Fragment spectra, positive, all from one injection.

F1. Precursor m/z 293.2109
**Abundant [over 40%]** 69.0707 [C5H9+] 95.0497 [C6H7O+ (loss of C12H22O2)] 293.2111 [precursor]
**Less abundant [10 to 40%]** 55.0187 [C3H3O+] 55.0551 [C4H7+] 67.0551 [C5H7+] 69.9279 79.0549 [C6H7+] 81.0342 [C5H5O+] 81.0706 [C6H9+] 91.0549 [C7H7+] 93.0704 [C7H9+] 95.0860 [C7H11+ (loss of C11H18O3)] 105.0702 [C8H9+ (loss of C10H20O3)] 107.0498 [C7H7O+ (loss of C11H22O2)] 107.0858 [C8H11+ (loss of C10H18O3)] 119.0859 [C9H11+ (loss of C9H18O3)] 121.1016 [C9H13+ (loss of C9H16O3)] 131.0855 [C10H11+ (loss of C8H18O3)] 133.1010 [C10H13+ (loss of C8H16O3)] 135.0806 [C9H11O+ (loss of C9H18O2)] 237.1486 [C14H21O3+ (loss of C4H8)] 275.2007 [C18H27O2+ (loss of H2O)]
**Low abundance [up to 10%]** 97.0654 [C6H9O+ (loss of C12H20O2)] 109.0653 [C7H9O+ (loss of C11H20O2)] 117.0702 [C9H9+ (loss of C9H20O3)] 177.1278 [C12H17O+ (loss of C6H12O2)] 207.1382 [C13H19O2+ (loss of C5H10O)]
ID: Ion C18H29O3+, likely [M+H]+ of C18H28O3; structure open. Collision energy 27.5.

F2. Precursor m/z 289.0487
**Abundant [over 40%]** 186.0220 [C7H8NO3S+ (loss of C3H5NO3)] 243.0435 [C9H11N2O4S+ (loss of CH2O2)]
**Less abundant [10 to 40%]** 123.0443 [C7H7O2+ (loss of C3H6N2O4S)] 130.0652 [C9H8N+ (loss of CH5NO6S)] 135.0441 [C8H7O2+ (loss of C2H6N2O4S)] 157.0761 [C10H9N2+ (loss of H4O6S)] 197.0381 [C8H9N2O2S+ (loss of C2H4O4)] 203.0815 214.0170 [C8H8NO4S+ (loss of C2H5NO2)]
**Low abundance [up to 10%]** 111.0443 [C6H7O2+ (loss of C4H6N2O4S)] 127.0391 [C6H7O3+ (loss of C4H6N2O3S)] 139.0392 [C7H7O3+ (loss of C3H6N2O3S)] 158.0602 [C10H8NO+ (loss of H5NO5S)] 163.0390 [C9H7O3+ (loss of CH6N2O3S)] 271.0695
ID: Ion C10H13N2O6S+, likely [M+H]+ of C10H12N2O6S; structure open. Collision energy 27.5.

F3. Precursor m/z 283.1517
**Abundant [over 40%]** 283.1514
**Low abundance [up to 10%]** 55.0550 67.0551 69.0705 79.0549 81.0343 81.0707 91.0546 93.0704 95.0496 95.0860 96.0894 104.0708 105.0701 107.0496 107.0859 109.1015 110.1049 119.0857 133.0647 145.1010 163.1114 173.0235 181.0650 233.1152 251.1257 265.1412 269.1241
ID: Precursor loses H2O to 265.1412, CH4O to 251.1257. By mass alone: 145.1010 C11H13+, 119.0857 C9H11+, 109.1015 C8H13+, 107.0859 C8H11+, 105.0701 C8H9+, 104.0708 C4H10NO2+, 95.0860 C7H11+, 93.0704 C7H9+, 91.0546 C7H7+. No formula scored well. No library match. Collision energy 27.5.

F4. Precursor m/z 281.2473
**Abundant [over 40%]** 55.0551 [C4H7+] 67.0551 [C5H7+] 69.0707 [C5H9+] 81.0705 [C6H9+] 83.0862 [C6H11+ (loss of C12H22O2)] 95.0861 [C7H11+ (loss of C11H22O2)] 97.1017 [C7H13+ (loss of C11H20O2)] 109.1015 [C8H13+ (loss of C10H20O2)]
**Less abundant [10 to 40%]** 57.0707 [C4H9+] 71.0863 [C5H11+] 79.0548 [C6H7+] 91.0547 [C7H7+ (loss of C11H26O2)] 93.0704 [C7H9+ (loss of C11H24O2)] 105.0703 [C8H9+ (loss of C10H24O2)] 107.0858 [C8H11+ (loss of C10H22O2)] 111.1173 [C8H15+ (loss of C10H18O2)] 119.0857 [C9H11+ (loss of C9H22O2)] 121.1014 [C9H13+ (loss of C9H20O2)] 123.1170 [C9H15+ (loss of C9H18O2)] 133.1013 [C10H13+ (loss of C8H20O2)] 135.1170 [C10H15+ (loss of C8H18O2)] 147.1167 [C11H15+ (loss of C7H18O2)] 149.1328 [C11H17+ (loss of C7H16O2)] 161.1321 175.1481 245.2267 [C18H29+ (loss of 2 H2O)] 263.2372 [C18H31O+ (loss of H2O)]
**Low abundance [up to 10%]** 221.2270 [C16H29+ (loss of C2H4O2)]
ID: The ion is C18H33O2+. Collision energy 27.5.

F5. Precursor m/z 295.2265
**Abundant [over 40%]** 55.0551 [C4H7+] 67.0551 [C5H7+] 69.0707 [C5H9+] 79.0549 [C6H7+] 81.0342 [C5H5O+] 81.0706 [C6H9+] 93.0704 [C7H9+] 95.0498 [C6H7O+] 105.0703 [C8H9+ (loss of C10H22O3)] 151.1119 [C10H15O+ (loss of C8H16O2)] 277.2164 [C18H29O2+ (loss of H2O)]
**Less abundant [10 to 40%]** 53.0394 [C4H5+] 57.0708 [C4H9+] 83.0499 [C5H7O+] 91.0548 [C7H7+] 95.0861 [C7H11+] 107.0861 [C8H11+ (loss of C10H20O3)] 109.1016 [C8H13+ (loss of C10H18O3)] 119.0861 [C9H11+ (loss of C9H20O3)] 121.1013 [C9H13+ (loss of C9H18O3)] 133.1016 [C10H13+ (loss of C8H18O3)] 135.0805 [C9H11O+ (loss of C9H20O2)] 147.1166 [C11H15+ (loss of C7H16O3)] 161.1322 [C12H17+ (loss of C6H14O3)] 165.1277 [C11H17O+ (loss of C7H14O2)] 231.2109 [C17H27+ (loss of CH2O2 + H2O)] 265.1223 295.2270 [precursor]
ID: A weak lead: FA 18:3;O, C18H30O3, [M+H]+. Collision energy 27.5.

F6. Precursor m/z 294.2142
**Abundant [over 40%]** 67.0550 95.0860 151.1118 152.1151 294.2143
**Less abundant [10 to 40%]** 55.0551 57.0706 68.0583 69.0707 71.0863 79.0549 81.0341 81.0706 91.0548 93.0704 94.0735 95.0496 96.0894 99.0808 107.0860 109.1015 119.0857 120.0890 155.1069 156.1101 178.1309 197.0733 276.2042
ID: Precursor loses H2O to 276.2042. By mass alone: 155.1069 C9H15O2+, 109.1015 C8H13+, 99.0808 C6H11O+, 95.0860 C7H11+, 93.0704 C7H9+, 91.0548 C7H7+, 81.0341 C5H5O+. No formula scored well. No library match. Collision energy 27.5.

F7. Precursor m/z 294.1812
**Abundant [over 40%]** 94.0657 [C6H8N+]
**Less abundant [10 to 40%]** 116.0709 [C5H10NO2+ (loss of C10H14N2O)] 179.1179 [C10H15N2O+ (loss of C5H9NO2)]
**Low abundance [up to 10%]** 55.0551 [C4H7+] 67.0550 [C5H7+] 69.0707 [C5H9+] 72.0816 [C4H10N+] 73.0656 [C4H9O+] 79.0549 [C6H7+] 81.0705 [C6H9+] 86.0607 [C4H8NO+] 90.0920 [C4H12NO+] 95.0861 [C7H11+ (loss of C8H13N3O3)] 107.0859 [C8H11+ (loss of C7H13N3O3)] 176.1434 [C12H18N+ (loss of C3H6N2O3)] 196.1333 [C11H18NO2+ (loss of C4H6N2O)] 197.0730 222.1233 [C11H16N3O2+ (loss of C4H8O)]
ID: Ion formula probably C15H24N3O3+. Collision energy 27.5.

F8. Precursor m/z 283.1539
**Abundant [over 40%]** 79.0549 [C6H7+] 93.0704 [C7H9+ (loss of C8H14O5)] 95.0860 [C7H11+ (loss of C8H12O5)] 135.1169 [C10H15+ (loss of C5H8O5)] 163.1118 [C11H15O+ (loss of C4H8O4)] 227.1278 [C12H19O4+ (loss of C3H4O)]
**Less abundant [10 to 40%]** 55.0551 [C4H7+] 57.0344 [C3H5O+] 67.0551 [C5H7+] 81.0706 [C6H9+] 83.0862 [C6H11+] 91.0548 [C7H7+ (loss of C8H16O5)] 95.0496 [C6H7O+ (loss of C9H16O4)] 105.0703 [C8H9+ (loss of C7H14O5)] 107.0496 [C7H7O+ (loss of C8H16O4)] 107.0859 [C8H11+ (loss of C7H12O5)] 117.0701 [C9H9+ (loss of C6H14O5)] 119.0858 [C9H11+ (loss of C6H12O5)] 121.1014 [C9H13+ (loss of C6H10O5)] 145.1012 [C11H13+ (loss of C4H10O5)] 181.1223 [C11H17O2+ (loss of C4H6O3)] 283.1534 [precursor]
**Low abundance [up to 10%]** 55.0187 [C3H3O+] 69.0706 [C5H9+] 83.0497 [C5H7O+] 97.0654 [C6H9O+ (loss of C9H14O4)] 99.0445 [C5H7O2+ (loss of C10H16O3)] 121.0651 [C8H9O+ (loss of C7H14O4)]
ID: Ion C15H23O5+, likely [M+H]+ of C15H22O5; structure open. Collision energy 27.5.

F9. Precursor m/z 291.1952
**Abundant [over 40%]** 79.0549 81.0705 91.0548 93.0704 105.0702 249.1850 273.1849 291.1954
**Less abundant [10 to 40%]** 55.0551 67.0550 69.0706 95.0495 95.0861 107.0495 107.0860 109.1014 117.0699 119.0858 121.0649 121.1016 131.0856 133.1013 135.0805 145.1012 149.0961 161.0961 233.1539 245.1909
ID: Precursor loses H2O to 273.1849, C2H2O to 249.1850, CH2O2 to 245.1909. By mass alone: 161.0961 C11H13O+, 149.0961 C10H13O+, 145.1012 C11H13+, 135.0805 C9H11O+, 133.1013 C10H13+, 131.0856 C10H11+, 121.1016 C9H13+, 121.0649 C8H9O+, 119.0858 C9H11+, 117.0699 C9H9+, 109.1014 C8H13+, 107.0860 C8H11+, 107.0495 C7H7O+, 105.0702 C8H9+, 95.0861 C7H11+, 95.0495 C6H7O+, 93.0704 C7H9+, 91.0548 C7H7+, 79.0549 C6H7+. No formula scored well. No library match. Collision energy 27.5.

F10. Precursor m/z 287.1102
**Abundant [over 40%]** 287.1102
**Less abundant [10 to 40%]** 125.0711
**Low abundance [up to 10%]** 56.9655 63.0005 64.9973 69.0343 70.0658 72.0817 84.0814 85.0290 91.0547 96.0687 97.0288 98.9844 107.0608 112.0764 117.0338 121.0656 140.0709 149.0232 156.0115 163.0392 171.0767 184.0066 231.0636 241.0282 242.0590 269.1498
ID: By mass alone: 171.0767 C7H11N2O3+, 140.0709 C7H10NO2+, 125.0711 C6H9N2O+, 112.0764 C6H10NO+, 107.0608 C6H7N2+, 97.0288 C5H5O2+, 91.0547 C7H7+, 85.0290 C4H5O2+. No formula scored well. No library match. Collision energy 27.5.

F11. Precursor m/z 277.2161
**Abundant [over 40%]** 67.0551 [C5H7+] 79.0549 [C6H7+ (loss of C12H22O2)] 81.0706 [C6H9+ (loss of C12H20O2)] 91.0549 [C7H7+ (loss of C11H22O2)] 93.0704 [C7H9+ (loss of C11H20O2)] 107.0860 [C8H11+ (loss of C10H18O2)] 149.0234 277.2162 [precursor]
**Less abundant [10 to 40%]** 55.0187 [C3H3O+] 55.0551 [C4H7+] 57.0708 [C4H9+] 69.0706 [C5H9+] 71.0868 83.0862 [C6H11+ (loss of C12H18O2)] 95.0497 [C6H7O+ (loss of C12H22O)] 95.0861 [C7H11+ (loss of C11H18O2)] 105.0703 [C8H9+ (loss of C10H20O2)] 109.1015 [C8H13+ (loss of C10H16O2)] 119.0860 [C9H11+ (loss of C9H18O2)] 121.1015 [C9H13+ (loss of C9H16O2)] 133.1012 [C10H13+ (loss of C8H16O2)] 135.1170 [C10H15+ (loss of C8H14O2)] 147.1172 [C11H15+ (loss of C7H14O2)] 149.1325 [C11H17+ (loss of C7H12O2)] 161.1326 [C12H17+ (loss of C6H12O2)] 163.1120 [C11H15O+ (loss of C7H14O)] 235.1690 [C15H23O2+ (loss of C3H6)] 259.2061 [C18H27O+ (loss of H2O)]
ID: The ion is C18H29O2+. Likely class: Fatty Acyls. Collision energy 27.5.

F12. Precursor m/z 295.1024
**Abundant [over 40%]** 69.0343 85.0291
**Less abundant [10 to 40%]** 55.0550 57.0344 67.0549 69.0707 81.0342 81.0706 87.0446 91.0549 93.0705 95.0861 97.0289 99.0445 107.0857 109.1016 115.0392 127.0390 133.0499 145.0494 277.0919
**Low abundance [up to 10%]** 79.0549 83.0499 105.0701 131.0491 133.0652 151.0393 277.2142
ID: Precursor loses H2O to 277.0919, C6H10O5 to 133.0499, C6H12O6 to 115.0392. By mass alone: 133.0499 C5H9O4+, 127.0390 C6H7O3+, 115.0392 C5H7O3+, 99.0445 C5H7O2+, 97.0289 C5H5O2+, 95.0861 C7H11+, 93.0705 C7H9+, 91.0549 C7H7+, 87.0446 C4H7O2+, 79.0549 C6H7+. No formula scored well. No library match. Collision energy 27.5.

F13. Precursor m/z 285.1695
**Abundant [over 40%]** 81.0342 [C5H5O+] 193.1224 [C12H17O2+ (loss of C3H8O3)]
**Less abundant [10 to 40%]** 55.0551 [C4H7+] 57.0344 [C3H5O+] 67.0550 [C5H7+] 79.0550 [C6H7+] 81.0705 [C6H9+] 83.0862 [C6H11+] 85.0291 [C4H5O2+] 91.0548 [C7H7+ (loss of C8H18O5)] 93.0705 [C7H9+ (loss of C8H16O5)] 95.0496 [C6H7O+ (loss of C9H18O4)] 105.0704 [C8H9+ (loss of C7H16O5)] 107.0496 [C7H7O+ (loss of C8H18O4)] 111.0810 [C7H11O+ (loss of C8H14O4)] 119.0859 [C9H11+ (loss of C6H14O5)] 129.0703 [C10H9+ (loss of C5H16O5)] 131.0857 [C10H11+ (loss of C5H14O5)] 147.1169 [C11H15+ (loss of C4H10O5)] 157.1015 [C12H13+ (loss of C3H12O5)] 175.1119 [C12H15O+ (loss of C3H10O4)] 211.1326 [C12H19O3+ (loss of C3H6O2)] 285.1690 [precursor]
**Low abundance [up to 10%]** 83.0498 [C5H7O+] 95.0860 [C7H11+ (loss of C8H14O5)] 121.1011 [C9H13+ (loss of C6H12O5)] 133.1017 [C10H13+ (loss of C5H12O5)] 191.0701
ID: Ion C15H25O5+, likely [M+H]+ of C15H24O5; structure open. Likely class: Fatty Acyls. Collision energy 27.5.
Ranked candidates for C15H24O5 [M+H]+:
  O=C(CCCCCCCc1ccco1)OCC(O)CO (in silico): 11%
  CCC=CCC1C(=O)CCC1CC(=O)OCC(O)CO: 10%
  something else: 79%

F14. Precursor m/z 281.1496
**Abundant [over 40%]** 120.0811 [C8H10N+ (loss of C6H11NO4)]
**Less abundant [10 to 40%]** 71.0499 [C4H7O+] 98.0606 [C5H8NO+ (loss of C9H13NO3)] 116.0709 [C5H10NO2+ (loss of C9H11NO2)] 166.0864 [C9H12NO2+ (loss of C5H9NO2)] 264.1232 [C14H18NO4+ (loss of NH3)]
**Low abundance [up to 10%]** 55.0187 [C3H3O+] 70.0659 [C4H8N+] 99.0445 [C5H7O2+ (loss of C9H14N2O2)] 103.0548 [C8H7+ (loss of C6H14N2O4)] 136.0619 281.1498 [precursor]
ID: Ion formula probably C14H21N2O4+. The call may need more than this one scan. Collision energy 27.5.
Ranked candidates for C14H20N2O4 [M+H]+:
  COC(=O)C(Cc1ccccc1)NC(=O)C(N)C(C)O (in silico): 13%
  something else: 87%

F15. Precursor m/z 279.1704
**Abundant [over 40%]** 86.0971 [C5H12N+ (loss of C10H11NO3)] 120.0810 [C8H10N+ (loss of C7H13NO3)]
**Less abundant [10 to 40%]** 149.0235 [C8H5O3+ (loss of C7H18N2)]
**Low abundance [up to 10%]** 166.0865 [C9H12NO2+ (loss of C6H11NO)]
ID: [M+H]+ of C15H22N2O3; a weak lead is H-Leu-Phe-OH, CC(C)CC(N)C(=O)NC(Cc1ccccc1)C(=O)O or something close to it. Likely class: Carboxylic acids and derivatives. Collision energy 27.5.
Ranked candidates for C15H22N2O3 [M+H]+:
  H-Leu-Phe-OH, CC(C)CC(N)C(=O)NC(Cc1ccccc1)C(=O)O: 52%
  H-Ile-Phe, CCC(C)C(N)C(=O)NC(Cc1ccccc1)C(=O)O: 6%
  something else: 42%

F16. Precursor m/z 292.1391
**Abundant [over 40%]** 130.0864 [C6H12NO2+ (loss of C6H10O5)]
**Low abundance [up to 10%]** 85.0291 [C4H5O2+] 112.0761 [C6H10NO+ (loss of C6H12O6)]
ID: Ion C12H22NO7+, likely [M+H]+ of C12H21NO7; structure open. Collision energy 27.5.

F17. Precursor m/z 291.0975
**Abundant [over 40%]** 130.0653 [C9H8N+ (loss of C5H7NO5)] 159.0918 [C10H11N2+ (loss of C4H4O5)] 185.0712 [C11H9N2O+ (loss of C3H6O4)] 188.0708 [C11H10NO2+ (loss of C3H5NO3)] 227.0815 [C13H11N2O2+ (loss of CH2O2 + H2O)] 245.0923 [C13H13N2O3+ (loss of CH2O2)]
**Less abundant [10 to 40%]** 118.0654 [C8H8N+ (loss of C6H7NO5)] 123.0444 [C7H7O2+ (loss of C7H8N2O3)] 132.0809 [C9H10N+ (loss of C5H5NO5)] 139.0391 [C7H7O3+ (loss of C7H8N2O2)] 142.0650 [C10H8N+ (loss of C4H7NO5)] 146.0601 [C9H8NO+ (loss of C5H7NO4)] 170.0601 [C11H8NO+ (loss of C3H7NO4)] 184.0761 [C12H10NO+ (loss of C2H5NO4)] 200.0708 [C12H10NO2+ (loss of C2H5NO3)] 201.1027 [C12H13N2O+ (loss of C2H2O4)]
**Low abundance [up to 10%]** 115.0545 [C9H7+ (loss of C5H8N2O5)] 144.0809 [C10H10N+ (loss of C4H5NO5)] 156.0807 [C11H10N+ (loss of C3H5NO5)] 157.0769 [C10H9N2+ (loss of C4H6O5)] 158.0838 160.0756 [C10H10NO+ (loss of C4H5NO4)] 183.0919 [C12H11N2+ (loss of C2H4O5)] 187.0870 [C11H11N2O+ (loss of C3H4O4)] 273.0876 [C14H13N2O4+ (loss of H2O)]
ID: Tentatively Malonyltryptophan, O=C(O)CC(=O)NC(Cc1c[nH]c2ccccc12)C(=O)O (C14H14N2O5, [M+H]+). Likely class: Carboxylic acids and derivatives. Collision energy 27.5.
Ranked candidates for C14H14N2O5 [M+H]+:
  Malonyltryptophan, O=C(O)CC(=O)NC(Cc1c[nH]c2ccccc12)C(=O)O: 68%
  something else: 32%

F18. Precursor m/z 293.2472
**Abundant [over 40%]** 81.0705 [C6H9+] 95.0860 [C7H11+ (loss of C12H22O2)] 137.1325 [C10H17+ (loss of C9H16O2)]
**Less abundant [10 to 40%]** 55.0551 [C4H7+] 67.0550 [C5H7+] 69.0707 [C5H9+] 79.0549 [C6H7+] 93.0704 [C7H9+] 107.0859 [C8H11+ (loss of C11H22O2)] 109.1015 [C8H13+ (loss of C11H20O2)] 123.1170 [C9H15+ (loss of C10H18O2)] 293.2469 [precursor]
**Low abundance [up to 10%]** 57.0707 [C4H9+] 83.0861 [C6H11+] 87.0445 [C4H7O2+] 91.0547 [C7H7+] 97.1015 [C7H13+ (loss of C12H20O2)] 105.0703 [C8H9+ (loss of C11H24O2)] 119.0855 [C9H11+ (loss of C10H22O2)] 121.1013 [C9H13+ (loss of C10H20O2)] 133.1012 [C10H13+ (loss of C9H20O2)] 135.1171 [C10H15+ (loss of C9H18O2)] 149.1323 [C11H17+ (loss of C8H16O2)] 176.1431
ID: A weak lead: FA 18:3 methyl ester, C19H32O2, [M+H]+. Collision energy 27.5.

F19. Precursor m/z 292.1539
**Abundant [over 40%]** 218.1176 [C13H16NO2+ (loss of C3H6O2)]
**Less abundant [10 to 40%]** 105.0703 [C8H9+ (loss of C8H13NO4)] 133.0651 [C9H9O+ (loss of C7H13NO3)] 236.1277 [C13H18NO3+ (loss of C3H4O)]
**Low abundance [up to 10%]** 55.0188 [C3H3O+] 57.0344 [C3H5O+] 67.0551 [C5H7+] 69.0342 [C4H5O+] 69.0708 [C5H9+] 79.0549 [C6H7+] 81.0702 [C6H9+] 86.0608 [C4H8NO+] 93.0703 [C7H9+ (loss of C9H13NO4)] 95.0861 [C7H11+ (loss of C9H11NO4)] 107.0495 [C7H7O+ (loss of C9H15NO3)] 148.0755 [C9H10NO+ (loss of C7H12O3)] 162.0909 [C10H12NO+ (loss of C6H10O3)] 190.1226 [C12H16NO+ (loss of C4H6O3)] 200.1071 [C13H14NO+ (loss of C3H8O3)]
ID: Ion C16H22NO4+, likely [M+H]+ of C16H21NO4; structure open. Collision energy 27.5.

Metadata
Source given for the study: Artocarpus heterophyllus
Mass spectrometer: Q Exactive
Project: Reference metabolome of Artocarpus heterophyllus, several tissues, redundant spectra removed
